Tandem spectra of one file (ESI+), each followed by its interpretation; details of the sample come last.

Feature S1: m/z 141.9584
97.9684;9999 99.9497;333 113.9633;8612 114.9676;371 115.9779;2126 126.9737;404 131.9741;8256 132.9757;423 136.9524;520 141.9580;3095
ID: Likely inorganic or metal-containing ion. Estimated probability 0.80. It comes off at 894 s.

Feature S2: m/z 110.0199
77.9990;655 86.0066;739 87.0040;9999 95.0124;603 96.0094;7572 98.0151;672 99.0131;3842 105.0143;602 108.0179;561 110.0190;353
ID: Reads as magnesium adduct ion (MgC2H7O2Na+). This scan alone may not settle the call. Estimated probability 0.77. It comes off at 894 s.

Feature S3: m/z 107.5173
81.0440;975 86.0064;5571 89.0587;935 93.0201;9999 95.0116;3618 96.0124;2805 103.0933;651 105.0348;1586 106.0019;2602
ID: No annotation. It comes off at 894 s.

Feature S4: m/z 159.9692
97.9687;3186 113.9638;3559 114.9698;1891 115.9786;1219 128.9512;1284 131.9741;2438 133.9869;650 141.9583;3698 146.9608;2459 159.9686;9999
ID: Likely inorganic or metal-containing ion. Estimated probability 0.80. It comes off at 895 s.

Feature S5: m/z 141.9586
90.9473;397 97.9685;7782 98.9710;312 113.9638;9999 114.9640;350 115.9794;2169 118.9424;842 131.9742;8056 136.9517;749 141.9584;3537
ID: Likely inorganic or metal-containing ion. Estimated probability 0.80. It comes off at 895 s.

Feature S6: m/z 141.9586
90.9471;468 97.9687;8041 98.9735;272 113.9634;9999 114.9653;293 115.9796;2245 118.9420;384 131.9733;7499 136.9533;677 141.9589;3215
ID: Likely inorganic or metal-containing ion. Estimated probability 0.80. It comes off at 896 s.

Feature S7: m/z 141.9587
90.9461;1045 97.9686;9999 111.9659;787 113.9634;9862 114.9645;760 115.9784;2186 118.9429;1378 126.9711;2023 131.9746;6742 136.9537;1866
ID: Likely inorganic or metal-containing ion. Estimated probability 0.80. It comes off at 897 s.

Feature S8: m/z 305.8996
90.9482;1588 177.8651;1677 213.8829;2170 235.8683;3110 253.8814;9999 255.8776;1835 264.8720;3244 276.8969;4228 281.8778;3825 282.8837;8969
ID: Likely inorganic or metal-containing ion. Estimated probability 0.80. It comes off at 897 s.

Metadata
Organism: Mus musculus
Acquired on: Bruker impact HD (Q-TOF)
Sample: time: embryonic day 15.5
Study: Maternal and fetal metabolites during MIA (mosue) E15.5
